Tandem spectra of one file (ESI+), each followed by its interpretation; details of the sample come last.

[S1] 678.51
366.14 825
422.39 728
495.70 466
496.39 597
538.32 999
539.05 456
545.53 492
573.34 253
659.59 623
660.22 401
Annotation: Best ion formula, uncertain: C36H73NO8P+. Observed at 4716 s. Collision energy 35.

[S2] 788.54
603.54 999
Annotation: Ion C42H79NO10P+, likely [M+H]+ of C42H78NO10P; structure open. Class: Glycerophospholipids. Observed at 4704 s. Collision energy 35.

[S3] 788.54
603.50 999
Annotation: Best ion formula, uncertain: C42H79NO10P+. A better scan would help confirm this. Observed at 4681 s. Collision energy 35.

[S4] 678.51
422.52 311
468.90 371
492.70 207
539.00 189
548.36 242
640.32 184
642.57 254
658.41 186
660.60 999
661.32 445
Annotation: Best ion formula, uncertain: C36H73NO8P+. A better scan would help confirm this. Observed at 4670 s. Collision energy 35.

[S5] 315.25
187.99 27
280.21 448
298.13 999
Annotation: Best ion formula, uncertain: C18H35O4+. A better scan would help confirm this. Observed at 4670 s. Collision energy 35.

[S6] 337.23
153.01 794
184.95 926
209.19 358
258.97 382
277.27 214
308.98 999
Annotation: Best ion formula, uncertain: C18H34NaO4+. This ion alone may not settle the call. Observed at 4673 s. Collision energy 35.

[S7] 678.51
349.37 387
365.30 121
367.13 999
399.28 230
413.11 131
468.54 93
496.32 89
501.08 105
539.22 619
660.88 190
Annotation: Best ion formula, uncertain: C36H73NO8P+. Observed at 4720 s. Collision energy 35.

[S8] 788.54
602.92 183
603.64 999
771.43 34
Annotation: Composition C42H79NO10P+; not identified further. A better scan would help confirm this. Observed at 4679 s. Collision energy 35.

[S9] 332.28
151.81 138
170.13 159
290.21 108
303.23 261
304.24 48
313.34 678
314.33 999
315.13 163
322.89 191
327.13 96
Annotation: Best ion formula, uncertain: C18H38NO4+. This ion alone may not settle the call. Observed at 4680 s. Collision energy 35.

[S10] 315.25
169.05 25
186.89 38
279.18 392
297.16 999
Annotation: Best ion formula, uncertain: C18H35O4+. A better scan would help confirm this. Observed at 4688 s. Collision energy 35.

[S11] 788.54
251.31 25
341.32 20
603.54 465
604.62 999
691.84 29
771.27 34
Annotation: Best ion formula, uncertain: C42H79NO10P+. Observed at 4697 s. Collision energy 35.

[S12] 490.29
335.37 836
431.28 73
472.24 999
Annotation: Best ion formula, uncertain: C22H46NNaO7P+. This ion alone may not settle the call. Observed at 4667 s. Collision energy 35.

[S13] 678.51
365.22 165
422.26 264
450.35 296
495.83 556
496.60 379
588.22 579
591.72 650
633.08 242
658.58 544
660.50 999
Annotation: Best ion formula, uncertain: C36H73NO8P+. A better scan would help confirm this. Observed at 4666 s. Collision energy 35.

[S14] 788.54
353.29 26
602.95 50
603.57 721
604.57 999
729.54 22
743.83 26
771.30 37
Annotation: Best ion formula, uncertain: C42H79NO10P+. A better scan would help confirm this. Observed at 4667 s. Collision energy 35.

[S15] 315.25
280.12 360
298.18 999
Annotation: Best ion formula, uncertain: C18H35O4+. A better scan would help confirm this. Observed at 4669 s. Collision energy 35.

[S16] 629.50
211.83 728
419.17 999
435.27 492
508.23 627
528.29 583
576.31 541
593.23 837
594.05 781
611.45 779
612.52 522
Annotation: Best ion formula, uncertain: C36H69O8+. This ion alone may not settle the call. Observed at 4682 s. Collision energy 35.

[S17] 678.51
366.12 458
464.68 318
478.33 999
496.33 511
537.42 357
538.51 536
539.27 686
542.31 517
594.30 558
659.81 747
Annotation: Best ion formula, uncertain: C36H73NO8P+. A better scan would help confirm this. Observed at 4718 s. Collision energy 35.

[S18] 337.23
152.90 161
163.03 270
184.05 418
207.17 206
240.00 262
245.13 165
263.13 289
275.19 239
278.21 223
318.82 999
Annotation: Best ion formula, uncertain: C18H34NaO4+. This ion alone may not settle the call. Observed at 4674 s. Collision energy 35.

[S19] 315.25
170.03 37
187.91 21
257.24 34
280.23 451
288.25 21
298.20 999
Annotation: Best ion formula, uncertain: C18H35O4+. A better scan would help confirm this. Observed at 4672 s. Collision energy 35.

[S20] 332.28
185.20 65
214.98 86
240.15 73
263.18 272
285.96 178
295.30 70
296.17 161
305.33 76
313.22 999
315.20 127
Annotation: Best ion formula, uncertain: C18H38NO4+. This ion alone may not settle the call. Observed at 4678 s. Collision energy 35.

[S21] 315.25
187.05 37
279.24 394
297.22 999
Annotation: Best ion formula, uncertain: C18H35O4+. A better scan would help confirm this. Observed at 4690 s. Collision energy 35.

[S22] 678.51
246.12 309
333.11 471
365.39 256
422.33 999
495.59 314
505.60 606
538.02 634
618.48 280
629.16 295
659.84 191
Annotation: Best ion formula, uncertain: C36H73NO8P+. A better scan would help confirm this. Observed at 4714 s. Collision energy 35.

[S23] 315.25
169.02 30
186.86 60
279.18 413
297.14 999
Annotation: Best ion formula, uncertain: C18H35O4+. A better scan would help confirm this. Observed at 4665 s. Collision energy 35.

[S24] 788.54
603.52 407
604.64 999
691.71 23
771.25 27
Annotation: Best ion formula, uncertain: C42H79NO10P+. A better scan would help confirm this. Observed at 4695 s. Collision energy 35.

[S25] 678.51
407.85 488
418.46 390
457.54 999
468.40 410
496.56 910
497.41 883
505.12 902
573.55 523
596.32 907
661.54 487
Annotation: Best ion formula, uncertain: C36H73NO8P+. A better scan would help confirm this. Observed at 4667 s. Collision energy 35.

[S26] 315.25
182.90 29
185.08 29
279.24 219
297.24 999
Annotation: Best ion formula, uncertain: C18H35O4+. Observed at 4716 s. Collision energy 35.

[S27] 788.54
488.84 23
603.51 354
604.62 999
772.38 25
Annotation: Best ion formula, uncertain: C42H79NO10P+. A better scan would help confirm this. Observed at 4693 s. Collision energy 35.

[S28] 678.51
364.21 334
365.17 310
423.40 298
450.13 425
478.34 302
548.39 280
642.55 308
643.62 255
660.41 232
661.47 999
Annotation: Best ion formula, uncertain: C36H73NO8P+. A better scan would help confirm this. Observed at 4668 s. Collision energy 35.

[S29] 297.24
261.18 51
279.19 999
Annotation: Best ion formula, uncertain: C18H33O3+. This ion alone may not settle the call. Observed at 4673 s. Collision energy 35.

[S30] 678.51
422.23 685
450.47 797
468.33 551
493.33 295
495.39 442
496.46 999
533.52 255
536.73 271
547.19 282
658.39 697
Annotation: Best ion formula, uncertain: C36H73NO8P+. Observed at 4664 s. Collision energy 35.

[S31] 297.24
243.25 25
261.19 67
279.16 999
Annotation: Best ion formula, uncertain: C18H33O3+. This ion alone may not settle the call. Observed at 4671 s. Collision energy 35.

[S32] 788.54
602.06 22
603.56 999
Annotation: Best ion formula, uncertain: C42H79NO10P+. Observed at 4708 s. Collision energy 35.

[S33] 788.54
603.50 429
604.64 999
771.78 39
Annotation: Composition C42H79NO10P+; not identified further. A better scan would help confirm this. Observed at 4669 s. Collision energy 35.

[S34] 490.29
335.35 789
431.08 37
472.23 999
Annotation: Best ion formula, uncertain: C22H46NNaO7P+. This ion alone may not settle the call. Observed at 4665 s. Collision energy 35.

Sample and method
Listed for the study as a whole: food metagenome, blank sample
Instrument: LTQ-FT (Thermo Fisher Scientific)
Run details: food: Bread; organism: food metagenome
Title: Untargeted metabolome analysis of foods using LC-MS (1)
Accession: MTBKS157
